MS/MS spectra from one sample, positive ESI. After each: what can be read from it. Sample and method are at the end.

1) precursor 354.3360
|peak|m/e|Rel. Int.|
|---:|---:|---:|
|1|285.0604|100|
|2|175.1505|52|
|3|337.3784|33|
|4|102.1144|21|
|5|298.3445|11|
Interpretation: Tentative composition C22H44NO2+. Much of the strong signal is not assigned to this ion. It comes off at 2483 s.

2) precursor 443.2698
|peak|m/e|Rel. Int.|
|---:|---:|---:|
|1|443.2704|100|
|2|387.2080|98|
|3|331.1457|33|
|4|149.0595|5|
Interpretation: Ranked ion formulas (unconfirmed): C29H35N2O2+ (88% of fragment height). Mass differences fit C4H8 to 387.2080. It comes off at 2470 s.

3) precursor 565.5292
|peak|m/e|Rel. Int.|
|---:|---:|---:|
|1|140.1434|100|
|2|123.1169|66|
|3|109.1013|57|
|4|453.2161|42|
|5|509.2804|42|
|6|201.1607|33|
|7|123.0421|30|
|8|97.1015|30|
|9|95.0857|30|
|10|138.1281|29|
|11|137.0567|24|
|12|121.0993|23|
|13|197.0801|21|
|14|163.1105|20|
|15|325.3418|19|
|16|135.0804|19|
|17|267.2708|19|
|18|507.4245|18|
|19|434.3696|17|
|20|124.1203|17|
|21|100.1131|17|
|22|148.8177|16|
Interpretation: Ranked ion formulas (unconfirmed): C35H69N2O3+ (51% of fragment height). If right, neutral C35H68N2O3, [M+H]+. If C35H69N2O3+: assigned ions: 201.1607 C10H21N2O2+, 163.1105 C11H15O+, 140.1434 C9H18N+, 138.1281 C9H16N+, 135.0804 C9H11O+, 123.1169 C9H15+, 109.1013 C8H13+, 100.1131 C6H14N+, 97.1015 C7H13+, 95.0857 C7H11+. It comes off at 2471 s.

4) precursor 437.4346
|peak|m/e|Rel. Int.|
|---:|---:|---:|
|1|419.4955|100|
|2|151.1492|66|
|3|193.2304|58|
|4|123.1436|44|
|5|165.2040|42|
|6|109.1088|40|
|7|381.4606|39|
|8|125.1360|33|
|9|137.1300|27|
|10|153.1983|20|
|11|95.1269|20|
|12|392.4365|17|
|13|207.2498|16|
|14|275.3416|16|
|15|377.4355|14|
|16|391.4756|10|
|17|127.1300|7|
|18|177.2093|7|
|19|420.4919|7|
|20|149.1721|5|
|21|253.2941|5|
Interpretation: Ion formula C29H57O2+; adduct and structure open. A better scan would help confirm this. Much of the strong signal is not assigned to this ion. It comes off at 2474 s.

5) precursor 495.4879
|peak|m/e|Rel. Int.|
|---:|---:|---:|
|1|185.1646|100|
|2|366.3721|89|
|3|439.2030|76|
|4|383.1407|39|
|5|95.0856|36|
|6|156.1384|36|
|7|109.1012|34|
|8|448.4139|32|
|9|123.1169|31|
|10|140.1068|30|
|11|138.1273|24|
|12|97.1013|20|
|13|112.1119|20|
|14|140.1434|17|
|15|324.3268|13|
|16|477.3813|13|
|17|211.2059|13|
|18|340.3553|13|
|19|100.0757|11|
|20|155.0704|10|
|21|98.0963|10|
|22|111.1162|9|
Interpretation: By mass alone: 140.1434 C9H18N+, 138.1273 C9H16N+, 123.1169 C9H15+, 112.1119 C7H14N+, 111.1162 C8H15+, 109.1012 C8H13+, 98.0963 C6H12N+, 97.1013 C7H13+, 95.0856 C7H11+. It comes off at 2481 s.

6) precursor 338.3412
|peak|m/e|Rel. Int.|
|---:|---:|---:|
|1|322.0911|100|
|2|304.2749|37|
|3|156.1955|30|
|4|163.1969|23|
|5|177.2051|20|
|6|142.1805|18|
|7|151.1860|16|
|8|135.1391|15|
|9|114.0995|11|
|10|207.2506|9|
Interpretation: Ion formula C22H44NO+; adduct and structure open. A better scan would help confirm this. Much of the strong signal is not assigned to this ion. It comes off at 2473 s.

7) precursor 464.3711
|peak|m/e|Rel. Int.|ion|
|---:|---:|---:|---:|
|1|228.2683|100|C15H34N+|
|2|446.4000|75||
|3|390.3349|39|C25H44NO2+ (C3H6O2 lost)|
|4|418.4005|38||
|5|123.1167|33|C9H15+|
|6|165.0905|29|C10H13O2+|
|7|171.1382|27|C10H19O2+|
|8|351.2835|23||
|9|109.1013|22|C8H13+|
|10|418.2956|21||
|11|408.3186|20||
|12|111.1165|19|C8H15+|
|13|95.0854|16|C7H11+|
|14|294.3119|14||
|15|137.1324|14|C10H17+|
|16|121.1005|14|C9H13+|
|17|319.2603|13||
|18|123.0804|13|C8H11O+|
|19|137.0958|12|C9H13O+|
|20|306.2164|11||
|21|97.1014|10|C7H13+|
|22|314.3342|9||
Interpretation: Ion formula C28H50NO4+; adduct and structure open. A better scan would help confirm this. It comes off at 2462 s.

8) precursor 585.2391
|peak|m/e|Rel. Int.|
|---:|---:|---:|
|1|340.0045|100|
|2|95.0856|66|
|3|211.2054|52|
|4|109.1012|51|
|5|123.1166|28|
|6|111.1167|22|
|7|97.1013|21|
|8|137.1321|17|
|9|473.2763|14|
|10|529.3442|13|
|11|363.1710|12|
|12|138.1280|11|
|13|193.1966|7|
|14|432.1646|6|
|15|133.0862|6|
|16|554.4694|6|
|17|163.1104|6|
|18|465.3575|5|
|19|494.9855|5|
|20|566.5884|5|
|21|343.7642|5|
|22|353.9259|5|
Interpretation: By mass alone: 138.1280 C9H16N+, 137.1321 C10H17+, 123.1166 C9H15+, 111.1167 C8H15+, 109.1012 C8H13+, 97.1013 C7H13+, 95.0856 C7H11+. It comes off at 2465 s.

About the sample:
Organism: Homo sapiens
Mass spectrometer: LTQ Orbitrap Velos
Method: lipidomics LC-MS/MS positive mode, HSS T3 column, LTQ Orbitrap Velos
Material: primary human airway epithelial cells
Treatment: mock infection
Time: 24 h
Dataset: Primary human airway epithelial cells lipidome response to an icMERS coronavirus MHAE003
